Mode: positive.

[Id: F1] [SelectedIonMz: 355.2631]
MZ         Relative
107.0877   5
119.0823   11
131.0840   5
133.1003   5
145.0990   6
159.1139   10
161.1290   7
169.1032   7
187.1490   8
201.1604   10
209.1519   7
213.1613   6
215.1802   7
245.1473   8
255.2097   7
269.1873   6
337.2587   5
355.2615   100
Composition C24H35O2+; not identified further. RT 287 s.

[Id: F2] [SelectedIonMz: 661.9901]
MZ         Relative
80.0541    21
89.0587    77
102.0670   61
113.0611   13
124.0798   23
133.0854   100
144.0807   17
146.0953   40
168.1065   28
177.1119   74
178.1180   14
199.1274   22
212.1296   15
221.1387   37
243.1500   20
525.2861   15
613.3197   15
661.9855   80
Low-mass fragments fit 146.0953 C10H12N+, 144.0807 C10H10N+, 89.0587 C4H9O2+. Possible markers: 89.0587 (polyethylene glycol unit). No confident formula. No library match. RT 279 s.

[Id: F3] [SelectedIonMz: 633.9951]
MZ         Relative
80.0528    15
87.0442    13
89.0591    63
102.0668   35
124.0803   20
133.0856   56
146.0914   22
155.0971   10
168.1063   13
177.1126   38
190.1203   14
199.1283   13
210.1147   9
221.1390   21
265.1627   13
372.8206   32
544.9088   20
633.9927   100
Low-mass fragments fit 146.0914 C5H12N3O2+, 89.0591 C4H9O2+, 87.0442 C4H7O2+. Possible markers: 89.0591 (polyethylene glycol unit). No confident formula. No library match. RT 279 s.

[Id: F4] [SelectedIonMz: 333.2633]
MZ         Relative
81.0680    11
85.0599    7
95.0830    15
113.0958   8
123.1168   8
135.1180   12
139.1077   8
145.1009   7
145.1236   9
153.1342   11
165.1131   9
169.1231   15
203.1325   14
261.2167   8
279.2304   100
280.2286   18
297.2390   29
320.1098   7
Tentative composition C18H37O5+. RT 295 s.

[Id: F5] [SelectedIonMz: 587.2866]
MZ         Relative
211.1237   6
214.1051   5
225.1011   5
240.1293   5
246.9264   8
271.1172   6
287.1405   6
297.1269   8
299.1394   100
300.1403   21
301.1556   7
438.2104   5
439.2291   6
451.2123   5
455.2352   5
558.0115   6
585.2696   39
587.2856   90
Tentative composition C33H39N4O6+. Likely class: Tetrapyrroles and derivatives. (p = 0.80). RT 290 s.
Assigned peaks: m/z 587.2856 C33H39N4O6+ (precursor); m/z 301.1556 C17H21N2O3+; m/z 299.1394 C17H19N2O3+; m/z 297.1269 C22H17O+; m/z 225.1011 C14H13N2O+; m/z 211.1237 C14H15N2+

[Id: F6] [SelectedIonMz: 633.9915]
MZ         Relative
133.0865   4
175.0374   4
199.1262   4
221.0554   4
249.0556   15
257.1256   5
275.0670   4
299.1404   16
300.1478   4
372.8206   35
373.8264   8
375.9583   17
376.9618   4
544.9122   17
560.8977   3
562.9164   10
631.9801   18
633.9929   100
Low-mass fragments fit 133.0865 C6H13O3+. No confident formula. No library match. RT 289 s.

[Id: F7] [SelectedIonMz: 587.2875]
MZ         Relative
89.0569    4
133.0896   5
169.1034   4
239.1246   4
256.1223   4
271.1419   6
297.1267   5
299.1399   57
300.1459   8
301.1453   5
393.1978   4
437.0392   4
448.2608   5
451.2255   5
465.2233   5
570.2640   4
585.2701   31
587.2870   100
Tentative composition C33H39N4O6+. Likely class: Tetrapyrroles and derivatives. (p = 0.55). RT 288 s.
Assigned peaks: m/z 587.2870 C33H39N4O6+ (precursor); m/z 451.2255 C31H31O3+ (loss of C2H8N4O3); m/z 393.1978 C27H25N2O+ (loss of C6H14N2O5); m/z 299.1399 C17H19N2O3+; m/z 297.1267 C22H17O+; m/z 271.1419 C16H19N2O2+; m/z 239.1246 C8H19N2O6+

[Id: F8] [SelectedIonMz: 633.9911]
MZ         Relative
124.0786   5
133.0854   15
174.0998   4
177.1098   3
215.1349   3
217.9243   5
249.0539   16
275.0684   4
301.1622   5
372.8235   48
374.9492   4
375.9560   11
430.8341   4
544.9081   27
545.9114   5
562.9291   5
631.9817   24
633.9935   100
No confident formula. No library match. RT 287 s.

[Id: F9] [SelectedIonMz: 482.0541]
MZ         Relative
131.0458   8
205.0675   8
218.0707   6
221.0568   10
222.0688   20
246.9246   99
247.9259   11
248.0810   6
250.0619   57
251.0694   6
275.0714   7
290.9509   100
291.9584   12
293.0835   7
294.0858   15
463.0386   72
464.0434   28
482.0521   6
Candidate ion formulas, none certain: C18H21NNaO9S2+ 0.31. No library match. RT 307 s.

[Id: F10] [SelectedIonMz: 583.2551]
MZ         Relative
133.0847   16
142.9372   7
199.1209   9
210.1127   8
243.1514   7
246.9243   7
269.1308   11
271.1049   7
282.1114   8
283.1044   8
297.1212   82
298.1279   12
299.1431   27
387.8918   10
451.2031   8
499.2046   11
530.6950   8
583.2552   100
Likely formula C33H34N4O6 ([M+H]+, ion C33H35N4O6+). (p = 0.76). RT 285 s.
Assigned peaks: m/z 583.2552 C33H35N4O6+ (precursor); m/z 299.1431 C22H19O+; m/z 298.1279 C14H20NO6+; m/z 297.1212 C17H17N2O3+; m/z 282.1114 C17H16NO3+; m/z 269.1308 C21H17+; m/z 210.1127 C11H16NO3+

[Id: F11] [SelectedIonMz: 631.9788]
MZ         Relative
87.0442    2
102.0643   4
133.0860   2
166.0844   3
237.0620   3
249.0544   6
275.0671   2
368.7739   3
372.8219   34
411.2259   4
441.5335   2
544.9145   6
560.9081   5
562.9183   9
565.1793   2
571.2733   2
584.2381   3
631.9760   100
Low-mass fragments fit 133.0860 C6H13O3+, 87.0442 C4H7O2+. No confident formula. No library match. RT 299 s.

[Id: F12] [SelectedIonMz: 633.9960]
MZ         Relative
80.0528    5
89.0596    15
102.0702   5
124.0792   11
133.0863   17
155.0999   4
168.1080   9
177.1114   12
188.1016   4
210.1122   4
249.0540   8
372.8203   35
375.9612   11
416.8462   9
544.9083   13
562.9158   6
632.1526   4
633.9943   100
Low-mass fragments fit 133.0863 C6H13O3+, 89.0596 C4H9O2+. Possible markers: 133.0863 (polyethylene glycol unit), 89.0596 (polyethylene glycol unit). No confident formula. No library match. RT 281 s.

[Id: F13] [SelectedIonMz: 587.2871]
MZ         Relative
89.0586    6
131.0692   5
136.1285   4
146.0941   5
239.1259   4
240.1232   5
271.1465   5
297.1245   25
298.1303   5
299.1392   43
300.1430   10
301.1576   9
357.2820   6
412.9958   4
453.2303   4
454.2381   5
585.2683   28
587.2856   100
Tentative composition C33H39N4O6+. Likely class: Tetrapyrroles and derivatives. (p = 0.53). RT 289 s.
Chance of each structure for C33H38N4O6 [M+H]+: 14% CC=C1C(=Cc2[nH]c(C=c3[nH]c(=CC4=NC(=O)C(CC)=C4C)c(C)c3CCC(=O)O)c(CCC(=O)O)c2C)N=C(O)C1C; 4% C=CC1=C(C)C(Cc2[nH]c(C=c3[nH]c(=CC4=NC(=O)C(C)C4=CC)c(C)c3CCC(=O)O)c(CCC(=O)O)c2C)NC1=O; 82% not listed
Assigned peaks: m/z 587.2856 C33H39N4O6+ (precursor); m/z 454.2381 C30H32NO3+ (loss of C3H7N3O3); m/z 453.2303 C28H29N4O2+ (loss of C5H10O4); m/z 301.1576 C22H21O+; m/z 299.1392 C17H19N2O3+; m/z 297.1245 C17H17N2O3+; m/z 271.1465 C21H19+; m/z 240.1232 C12H18NO4+; m/z 131.0692 C6H11O3+

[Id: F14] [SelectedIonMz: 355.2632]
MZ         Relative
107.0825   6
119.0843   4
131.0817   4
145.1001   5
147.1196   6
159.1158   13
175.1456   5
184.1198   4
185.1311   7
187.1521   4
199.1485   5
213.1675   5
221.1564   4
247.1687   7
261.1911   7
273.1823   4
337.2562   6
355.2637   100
Composition C24H35O2+; not identified further. RT 288 s.

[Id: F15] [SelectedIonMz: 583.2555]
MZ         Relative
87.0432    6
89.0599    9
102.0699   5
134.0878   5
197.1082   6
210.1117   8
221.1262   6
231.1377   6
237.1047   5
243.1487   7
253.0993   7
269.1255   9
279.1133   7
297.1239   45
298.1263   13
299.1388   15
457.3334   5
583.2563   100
Likely formula C33H34N4O6 ([M+H]+, ion C33H35N4O6+). (p = 0.76). RT 287 s.
Assigned peaks: m/z 583.2563 C33H35N4O6+ (precursor); m/z 299.1388 C17H19N2O3+; m/z 297.1239 C17H17N2O3+; m/z 279.1133 C17H15N2O2+; m/z 253.0993 C20H13+; m/z 243.1487 C15H19N2O+; m/z 231.1377 C15H19O2+; m/z 210.1117 C11H16NO3+; m/z 87.0432 C4H7O2+

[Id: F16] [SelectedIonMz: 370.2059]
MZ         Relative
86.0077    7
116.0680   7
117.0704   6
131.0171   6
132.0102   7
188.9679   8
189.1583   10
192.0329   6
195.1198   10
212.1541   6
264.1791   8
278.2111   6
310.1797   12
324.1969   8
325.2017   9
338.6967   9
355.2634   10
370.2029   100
Tentative composition C19H32NO4S+. This scan alone may not settle the call. RT 291 s.

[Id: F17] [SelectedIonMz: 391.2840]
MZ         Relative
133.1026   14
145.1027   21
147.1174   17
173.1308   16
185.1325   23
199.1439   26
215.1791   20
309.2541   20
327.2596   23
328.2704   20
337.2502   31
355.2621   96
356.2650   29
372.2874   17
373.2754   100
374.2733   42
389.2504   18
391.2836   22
Composition C24H39O4+; not identified further. RT 302 s.

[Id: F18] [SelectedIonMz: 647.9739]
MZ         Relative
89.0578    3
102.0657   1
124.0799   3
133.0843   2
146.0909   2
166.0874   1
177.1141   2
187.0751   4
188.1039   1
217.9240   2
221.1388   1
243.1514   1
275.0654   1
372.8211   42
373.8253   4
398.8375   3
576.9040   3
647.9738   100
Likely inorganic or metal-containing ion. (p = 0.80). RT 283 s.

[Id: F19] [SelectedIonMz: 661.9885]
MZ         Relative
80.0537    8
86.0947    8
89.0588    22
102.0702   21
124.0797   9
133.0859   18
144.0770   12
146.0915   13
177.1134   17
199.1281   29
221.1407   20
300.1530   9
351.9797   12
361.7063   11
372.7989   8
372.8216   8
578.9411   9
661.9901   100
Low-mass fragments fit 146.0915 C5H12N3O2+, 133.0859 C6H13O3+, 89.0588 C4H9O2+. Possible markers: 133.0859 (polyethylene glycol unit), 89.0588 (polyethylene glycol unit). No confident formula. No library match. RT 281 s.

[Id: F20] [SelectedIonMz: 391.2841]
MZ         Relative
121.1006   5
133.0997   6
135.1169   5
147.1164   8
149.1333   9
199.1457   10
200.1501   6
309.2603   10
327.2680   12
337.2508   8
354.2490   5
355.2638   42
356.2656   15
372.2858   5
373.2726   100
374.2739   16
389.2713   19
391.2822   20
Likely formula C24H38O4 ([M+H]+, ion C24H39O4+). (p = 0.81). RT 302 s.
Chance of each structure for C24H38O4 [M+H]+: 10% 3a,7k-chenodeoxy-cholic-acid, CC(CCC(=O)O)C1CCC2C3C(=O)CC4CC(O)CCC4(C)C3CCC12C; 8% 3beta-Hydroxy-11-oxo-5beta-cholan-24-oic Acid, CC(CCC(=O)O)C1CCC2C3CCC4CC(O)CCC4(C)C3C(=O)CC12C; 4% CC(CCC(=O)O)C1CCC2C3CC(=O)C4CC(O)CCC4(C)C3CCC12C; 78% not listed
Assigned peaks: m/z 391.2822 C24H39O4+ (precursor); m/z 373.2726 C24H37O3+ (loss of H2O); m/z 355.2638 C24H35O2+ (loss of 2 H2O); m/z 337.2508 C24H33O+ (loss of 3 H2O); m/z 327.2680 C23H35O+ (loss of CH2O2 + H2O); m/z 147.1164 C11H15+; m/z 135.1169 C10H15+; m/z 121.1006 C9H13+

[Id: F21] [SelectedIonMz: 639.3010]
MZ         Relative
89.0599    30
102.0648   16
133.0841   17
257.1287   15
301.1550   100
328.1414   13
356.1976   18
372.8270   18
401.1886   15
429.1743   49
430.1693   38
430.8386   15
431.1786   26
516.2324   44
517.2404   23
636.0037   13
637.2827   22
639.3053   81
Low-mass fragments fit 89.0599 C4H9O2+. Possible markers: 89.0599 (polyethylene glycol unit). No confident formula. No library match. RT 288 s.

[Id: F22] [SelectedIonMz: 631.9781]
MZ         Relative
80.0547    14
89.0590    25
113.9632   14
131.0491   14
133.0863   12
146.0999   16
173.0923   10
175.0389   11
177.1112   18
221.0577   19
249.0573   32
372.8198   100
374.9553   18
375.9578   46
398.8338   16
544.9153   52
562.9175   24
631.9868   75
Low-mass fragments fit 133.0863 C6H13O3+, 89.0590 C4H9O2+. Possible markers: 89.0590 (polyethylene glycol unit). No confident formula. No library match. RT 285 s.

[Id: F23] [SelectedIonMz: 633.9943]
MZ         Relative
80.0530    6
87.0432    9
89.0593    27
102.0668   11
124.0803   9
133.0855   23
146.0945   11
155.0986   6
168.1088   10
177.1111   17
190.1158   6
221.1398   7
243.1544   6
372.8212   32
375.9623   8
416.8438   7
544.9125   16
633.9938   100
Low-mass fragments fit 89.0593 C4H9O2+, 87.0432 C4H7O2+. Possible markers: 89.0593 (polyethylene glycol unit). No confident formula. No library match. RT 280 s.

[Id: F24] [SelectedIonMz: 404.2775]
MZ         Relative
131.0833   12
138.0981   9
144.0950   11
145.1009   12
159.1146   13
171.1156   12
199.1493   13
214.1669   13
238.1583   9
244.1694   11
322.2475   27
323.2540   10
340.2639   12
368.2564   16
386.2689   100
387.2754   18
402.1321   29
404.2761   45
Tentative composition C24H38NO4+. This scan alone may not settle the call. (p = 0.81). RT 303 s.
Assigned peaks: m/z 404.2761 C24H38NO4+ (precursor); m/z 387.2754 C24H37NO3+•; m/z 386.2689 C24H36NO3+ (loss of H2O); m/z 368.2564 C24H34NO2+ (loss of 2 H2O); m/z 340.2639 C23H34NO+ (loss of CH2O2 + H2O); m/z 244.1694 C16H22NO+ (loss of C8H16O3); m/z 171.1156 C13H15+; m/z 145.1009 C11H13+

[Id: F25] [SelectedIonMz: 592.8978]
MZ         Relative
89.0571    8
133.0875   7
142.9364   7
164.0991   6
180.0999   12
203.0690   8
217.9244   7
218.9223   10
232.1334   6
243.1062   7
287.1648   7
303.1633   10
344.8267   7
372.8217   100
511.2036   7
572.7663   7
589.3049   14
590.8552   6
Likely inorganic or metal-containing ion. This scan alone may not settle the call. (p = 0.78). RT 291 s.

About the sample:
Source: Homo sapiens
Mass spectrometer: maXis impact HD
Study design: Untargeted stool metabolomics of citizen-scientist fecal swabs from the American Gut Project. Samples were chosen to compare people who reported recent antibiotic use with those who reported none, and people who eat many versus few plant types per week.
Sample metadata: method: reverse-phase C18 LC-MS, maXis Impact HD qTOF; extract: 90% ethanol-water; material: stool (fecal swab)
Title: American Gut Phase 1 - Metabolomics
